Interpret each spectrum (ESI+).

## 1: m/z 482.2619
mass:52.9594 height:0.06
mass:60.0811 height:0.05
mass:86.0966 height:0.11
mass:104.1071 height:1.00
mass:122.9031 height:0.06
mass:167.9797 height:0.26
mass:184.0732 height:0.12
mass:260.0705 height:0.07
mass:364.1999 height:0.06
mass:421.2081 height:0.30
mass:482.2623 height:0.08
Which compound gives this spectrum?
Low-mass fragments fit 104.1071 C5H14NO+, 86.0966 C5H12N+, 60.0811 C3H10N+. Observed at 6.4 min.

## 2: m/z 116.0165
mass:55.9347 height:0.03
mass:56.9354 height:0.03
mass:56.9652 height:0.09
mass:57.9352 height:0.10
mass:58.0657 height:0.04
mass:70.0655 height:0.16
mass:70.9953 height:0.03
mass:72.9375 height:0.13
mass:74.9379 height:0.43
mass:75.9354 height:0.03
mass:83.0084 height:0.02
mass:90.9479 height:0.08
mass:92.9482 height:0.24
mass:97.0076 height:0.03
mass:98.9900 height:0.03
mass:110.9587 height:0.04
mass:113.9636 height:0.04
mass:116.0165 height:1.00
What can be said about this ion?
Likely inorganic or metal-containing ion. Observed at 0.4 min.

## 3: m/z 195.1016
mass:58.0655 height:0.18
mass:59.0690 height:0.16
mass:64.9779 height:0.09
mass:67.0546 height:0.17 ann:C5H7+
mass:81.0701 height:0.14 ann:C6H9+
mass:84.9598 height:0.10
mass:93.0700 height:0.17 ann:C7H9+
mass:95.0492 height:0.77 ann:C6H7O+
mass:95.0859 height:0.18 ann:C7H11+
mass:123.0804 height:0.10 ann:C8H11O+ (C3H4O2 lost)
mass:131.9742 height:0.11
mass:135.0444 height:0.30 ann:C8H7O2+ (C3H8O lost)
mass:135.1169 height:0.18
mass:136.0474 height:0.84
mass:149.0599 height:0.13 ann:C9H9O2+ (C2H6O lost)
mass:149.1328 height:0.09
mass:159.1170 height:0.09
mass:167.0704 height:1.00 ann:C9H11O3+ (C2H4 lost)
Identity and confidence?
Likely formula C11H14O3 ([M+H]+, ion C11H15O3+). Observed at 5.6 min.

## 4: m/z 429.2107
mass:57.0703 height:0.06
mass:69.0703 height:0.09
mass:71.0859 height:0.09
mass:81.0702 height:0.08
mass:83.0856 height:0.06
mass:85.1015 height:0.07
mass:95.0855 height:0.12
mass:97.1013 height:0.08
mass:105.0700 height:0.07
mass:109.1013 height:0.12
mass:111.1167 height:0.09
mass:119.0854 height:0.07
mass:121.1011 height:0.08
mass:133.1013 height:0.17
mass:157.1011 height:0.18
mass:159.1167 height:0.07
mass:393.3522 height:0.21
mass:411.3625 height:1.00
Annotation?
Low-mass fragments fit 159.1167 C12H15+, 157.1011 C12H13+, 133.1013 C10H13+, 121.1011 C9H13+, 119.0854 C9H11+, 111.1167 C8H15+, 109.1013 C8H13+, 105.0700 C8H9+, 97.1013 C7H13+, 95.0855 C7H11+, 85.1015 C6H13+, 83.0856 C6H11+, 81.0702 C6H9+, 71.0859 C5H11+, 69.0703 C5H9+, 57.0703 C4H9+. Observed at 8.9 min.

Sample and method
Source given for the study: environmental samples
Instrument: Q Exactive
Method: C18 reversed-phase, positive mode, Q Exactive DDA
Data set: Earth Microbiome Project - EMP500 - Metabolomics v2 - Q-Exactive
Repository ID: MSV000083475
